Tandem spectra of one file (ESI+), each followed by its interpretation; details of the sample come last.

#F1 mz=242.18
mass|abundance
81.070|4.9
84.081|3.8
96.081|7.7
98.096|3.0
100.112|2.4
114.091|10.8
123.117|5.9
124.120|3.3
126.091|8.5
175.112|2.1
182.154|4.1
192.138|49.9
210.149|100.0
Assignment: No confident match or formula. RT 7.0 min.

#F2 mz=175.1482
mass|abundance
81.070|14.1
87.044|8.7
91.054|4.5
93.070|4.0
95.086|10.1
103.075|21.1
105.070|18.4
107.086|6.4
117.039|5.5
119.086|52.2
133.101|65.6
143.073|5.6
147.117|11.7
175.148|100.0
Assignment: By mass alone: 147.117 C11H15+, 133.101 C10H13+, 119.086 C9H11+, 107.086 C8H11+, 105.070 C8H9+, 95.086 C7H11+, 93.070 C7H9+, 91.054 C7H7+, 81.070 C6H9+. RT 7.0 min.

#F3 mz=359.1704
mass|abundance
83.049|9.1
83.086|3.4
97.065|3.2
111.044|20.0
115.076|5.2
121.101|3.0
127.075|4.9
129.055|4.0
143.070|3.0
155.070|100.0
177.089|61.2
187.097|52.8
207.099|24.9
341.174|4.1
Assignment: By mass alone: 155.070 C8H11O3+, 115.076 C6H11O2+, 111.044 C6H7O2+, 83.049 C5H7O+. RT 7.0 min.

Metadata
Source given for the study: environmental samples
Instrument: Q Exactive
Extract: PPL solid phase extraction
Material: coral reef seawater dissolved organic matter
Setting: coral reef
Data set: Coral Reef DOM - HRAMP
Repository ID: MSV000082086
